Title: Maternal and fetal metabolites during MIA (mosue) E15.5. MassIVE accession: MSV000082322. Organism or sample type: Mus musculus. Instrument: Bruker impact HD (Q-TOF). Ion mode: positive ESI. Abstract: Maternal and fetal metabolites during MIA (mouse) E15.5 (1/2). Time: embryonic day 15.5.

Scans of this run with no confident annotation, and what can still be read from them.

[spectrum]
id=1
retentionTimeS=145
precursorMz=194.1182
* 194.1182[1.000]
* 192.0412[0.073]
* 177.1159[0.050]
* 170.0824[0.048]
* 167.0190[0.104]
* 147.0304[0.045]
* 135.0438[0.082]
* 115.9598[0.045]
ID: Ion formula probably C11H16NO2+. This scan alone may not settle the call.

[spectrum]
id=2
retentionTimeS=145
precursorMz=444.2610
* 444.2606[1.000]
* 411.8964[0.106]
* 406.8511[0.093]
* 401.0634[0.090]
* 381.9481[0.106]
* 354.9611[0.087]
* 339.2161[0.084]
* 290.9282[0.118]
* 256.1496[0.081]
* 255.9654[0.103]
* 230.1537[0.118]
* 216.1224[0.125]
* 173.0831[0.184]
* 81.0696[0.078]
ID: Unassigned.

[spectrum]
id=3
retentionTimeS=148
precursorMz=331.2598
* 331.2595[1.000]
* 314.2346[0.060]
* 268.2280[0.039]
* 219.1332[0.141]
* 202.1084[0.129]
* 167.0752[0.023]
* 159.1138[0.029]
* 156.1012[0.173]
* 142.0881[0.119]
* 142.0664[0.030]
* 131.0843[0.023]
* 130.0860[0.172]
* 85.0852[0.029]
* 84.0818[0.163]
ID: Not annotated.

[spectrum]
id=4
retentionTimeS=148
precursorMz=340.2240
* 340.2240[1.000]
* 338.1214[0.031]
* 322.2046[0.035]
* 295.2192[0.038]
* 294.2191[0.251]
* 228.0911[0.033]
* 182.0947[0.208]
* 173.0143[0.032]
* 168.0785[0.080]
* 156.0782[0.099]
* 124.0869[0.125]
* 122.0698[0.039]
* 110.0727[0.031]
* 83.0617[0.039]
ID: Neutral losses: CH2O2 to 294.2191.

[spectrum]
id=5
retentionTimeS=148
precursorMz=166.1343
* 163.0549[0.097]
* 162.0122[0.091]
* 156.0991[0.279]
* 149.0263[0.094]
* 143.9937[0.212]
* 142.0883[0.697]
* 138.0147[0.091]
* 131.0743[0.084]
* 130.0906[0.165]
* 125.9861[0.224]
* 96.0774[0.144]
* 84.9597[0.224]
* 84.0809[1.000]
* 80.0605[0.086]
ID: Ion formula probably C9H16N3+. Much of the strong signal is not assigned to this ion.

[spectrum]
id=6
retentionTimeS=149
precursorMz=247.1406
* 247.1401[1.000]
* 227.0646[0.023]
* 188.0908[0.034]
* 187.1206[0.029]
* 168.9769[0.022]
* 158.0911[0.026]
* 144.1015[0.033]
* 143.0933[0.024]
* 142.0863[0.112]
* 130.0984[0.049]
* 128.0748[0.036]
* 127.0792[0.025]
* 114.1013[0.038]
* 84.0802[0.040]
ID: Tentatively Octopine, CC(NC(CCCNC(=N)N)C(=O)O)C(=O)O or a related isomer (C9H18N4O4, [M+H]+).
Possible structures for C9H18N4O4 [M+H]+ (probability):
- 43% Octopine, CC(NC(CCCNC(=N)N)C(=O)O)C(=O)O
- 5% 5-carbamimidamido-2-(2-carboxyethylamino)pentanoic acid, N=C(N)NCCCC(NCCC(=O)O)C(=O)O
- 52% other
Peak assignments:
- 247.1401: precursor
- 188.0908: C8H14NO4+ loss of CH5N3
- 158.0911: C6H12N3O2+ loss of C3H7NO2
- 144.1015: C7H14NO2+
- 142.0863: C7H12NO2+
- 114.1013: C5H12N3+
- 84.0802: C5H10N+

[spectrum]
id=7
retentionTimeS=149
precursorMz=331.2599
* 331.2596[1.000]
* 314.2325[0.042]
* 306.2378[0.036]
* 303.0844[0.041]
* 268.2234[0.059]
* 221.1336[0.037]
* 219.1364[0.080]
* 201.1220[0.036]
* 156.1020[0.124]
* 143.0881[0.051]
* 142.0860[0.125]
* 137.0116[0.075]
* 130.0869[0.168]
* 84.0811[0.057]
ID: Ion formula probably C17H35N2O4+. This scan alone may not settle the call.

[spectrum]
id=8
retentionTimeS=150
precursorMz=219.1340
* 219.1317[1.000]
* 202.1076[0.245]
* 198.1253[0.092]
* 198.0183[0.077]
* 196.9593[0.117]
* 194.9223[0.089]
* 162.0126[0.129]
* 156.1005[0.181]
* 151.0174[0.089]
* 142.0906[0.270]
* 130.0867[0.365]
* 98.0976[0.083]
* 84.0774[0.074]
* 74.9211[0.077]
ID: C9H19N2O4+; most likely C9H18N2O4 as [M+H]+. No structure assigned.
